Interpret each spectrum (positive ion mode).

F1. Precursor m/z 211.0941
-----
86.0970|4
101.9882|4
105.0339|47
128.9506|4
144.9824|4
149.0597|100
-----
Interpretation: Ion formula probably C9H16NaO4+. Another ion of the same compound would help confirm this. Elutes at 24.8 min.

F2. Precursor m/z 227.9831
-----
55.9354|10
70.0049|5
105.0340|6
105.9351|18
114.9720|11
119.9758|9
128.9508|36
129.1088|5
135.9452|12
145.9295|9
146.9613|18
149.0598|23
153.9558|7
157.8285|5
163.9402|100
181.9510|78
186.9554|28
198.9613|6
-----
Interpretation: Reads as inorganic or metal-containing ion. Estimated probability 0.80. Elutes at 24.9 min.

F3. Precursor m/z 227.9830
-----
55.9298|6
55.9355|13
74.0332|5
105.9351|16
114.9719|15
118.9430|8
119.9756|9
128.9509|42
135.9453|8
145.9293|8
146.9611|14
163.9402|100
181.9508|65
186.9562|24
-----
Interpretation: Reads as inorganic or metal-containing ion. Estimated probability 0.80. Elutes at 24.5 min.

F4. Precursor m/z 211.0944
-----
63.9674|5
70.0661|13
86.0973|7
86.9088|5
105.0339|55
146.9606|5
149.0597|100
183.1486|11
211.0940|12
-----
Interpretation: Formula: undetermined. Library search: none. Elutes at 24.7 min.

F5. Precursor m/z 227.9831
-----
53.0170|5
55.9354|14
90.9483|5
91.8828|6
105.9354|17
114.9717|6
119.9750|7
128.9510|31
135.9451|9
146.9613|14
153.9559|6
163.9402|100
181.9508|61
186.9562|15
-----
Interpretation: Reads as inorganic or metal-containing ion. Estimated probability 0.80. Elutes at 24.3 min.

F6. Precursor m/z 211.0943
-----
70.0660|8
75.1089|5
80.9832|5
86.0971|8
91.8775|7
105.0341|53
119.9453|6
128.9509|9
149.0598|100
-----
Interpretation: Ion formula probably C9H16NaO4+. Another ion of the same compound would help confirm this. Elutes at 24.8 min.

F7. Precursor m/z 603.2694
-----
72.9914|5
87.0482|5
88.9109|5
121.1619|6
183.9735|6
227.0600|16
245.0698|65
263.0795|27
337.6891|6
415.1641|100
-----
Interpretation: Tentative formulas, best first: C32H40N2NaO8+, score 0.10. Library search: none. Elutes at 24.6 min.

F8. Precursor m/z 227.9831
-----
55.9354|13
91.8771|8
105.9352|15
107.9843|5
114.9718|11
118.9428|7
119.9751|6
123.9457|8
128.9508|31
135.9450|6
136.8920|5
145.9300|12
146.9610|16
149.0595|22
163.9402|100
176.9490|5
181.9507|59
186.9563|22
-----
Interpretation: Reads as inorganic or metal-containing ion. Estimated probability 0.80. Elutes at 24.9 min.

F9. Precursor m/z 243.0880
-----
75.9564|6
172.0865|10 [C10H10N3+ (C2HNO2 lost)]
216.0764|13 [C11H10N3O2+ (HCN lost)]
243.0875|100 [C12H11N4O2+ precursor]
-----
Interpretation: [M+H]+ of C12H10N4O2; probably lumichrome, Cc1cc2nc3[nH]c(=O)[nH]c(=O)c3nc2cc1C or a near isomer. Class: Pteridines and derivatives. Estimated probability 0.84. Elutes at 24.4 min.
Possible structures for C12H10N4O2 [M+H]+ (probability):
- 0.48 lumichrome, Cc1cc2nc3[nH]c(=O)[nH]c(=O)c3nc2cc1C
- 0.12 Cc1cc(C)c2nc3c(=O)[nH][nH]c(=O)c3nc2c1
- 0.06 6,9-dimethyl-1H-benzo[g]pteridine-2,4-dione, Cc1ccc(C)c2nc3c(=O)[nH]c(=O)[nH]c3nc12
- 0.34 something else

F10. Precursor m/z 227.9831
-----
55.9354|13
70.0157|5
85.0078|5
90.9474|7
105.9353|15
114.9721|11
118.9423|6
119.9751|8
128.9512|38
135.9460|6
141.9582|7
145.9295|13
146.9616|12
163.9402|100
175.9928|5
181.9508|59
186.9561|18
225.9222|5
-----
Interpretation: Reads as inorganic or metal-containing ion. Estimated probability 0.80. Elutes at 24.3 min.

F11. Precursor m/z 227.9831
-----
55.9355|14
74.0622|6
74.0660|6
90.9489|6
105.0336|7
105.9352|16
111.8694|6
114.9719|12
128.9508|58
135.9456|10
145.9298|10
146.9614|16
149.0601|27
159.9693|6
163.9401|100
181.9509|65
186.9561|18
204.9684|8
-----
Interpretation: Reads as inorganic or metal-containing ion. Estimated probability 0.80. Elutes at 24.8 min.

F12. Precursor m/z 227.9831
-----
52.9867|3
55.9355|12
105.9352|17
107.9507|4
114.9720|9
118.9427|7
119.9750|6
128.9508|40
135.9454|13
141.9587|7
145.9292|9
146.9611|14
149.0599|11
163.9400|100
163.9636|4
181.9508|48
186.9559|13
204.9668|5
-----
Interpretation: Reads as inorganic or metal-containing ion. Estimated probability 0.80. Elutes at 25.0 min.

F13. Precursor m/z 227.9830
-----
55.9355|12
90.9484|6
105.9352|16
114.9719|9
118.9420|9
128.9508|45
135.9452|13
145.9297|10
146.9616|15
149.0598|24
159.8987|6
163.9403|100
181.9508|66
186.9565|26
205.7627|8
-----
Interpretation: Reads as inorganic or metal-containing ion. Estimated probability 0.80. Elutes at 24.9 min.

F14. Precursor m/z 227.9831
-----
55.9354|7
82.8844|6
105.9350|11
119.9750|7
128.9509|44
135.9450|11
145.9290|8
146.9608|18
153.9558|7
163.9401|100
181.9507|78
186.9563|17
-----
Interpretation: Reads as inorganic or metal-containing ion. Estimated probability 0.80. Elutes at 24.3 min.

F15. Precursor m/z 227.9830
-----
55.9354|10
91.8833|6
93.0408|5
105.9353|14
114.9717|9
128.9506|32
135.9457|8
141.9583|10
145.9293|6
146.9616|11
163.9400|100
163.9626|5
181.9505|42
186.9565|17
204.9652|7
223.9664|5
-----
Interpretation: Reads as inorganic or metal-containing ion. Estimated probability 0.80. Elutes at 24.4 min.

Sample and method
Organism: Streptomyces coelicolor
Instrument: Diones UltiMate 3000
Preparation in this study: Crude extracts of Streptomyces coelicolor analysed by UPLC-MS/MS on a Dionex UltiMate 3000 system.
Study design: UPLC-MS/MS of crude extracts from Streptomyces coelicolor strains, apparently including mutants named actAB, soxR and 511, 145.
Project: Streptomyces data August 2019
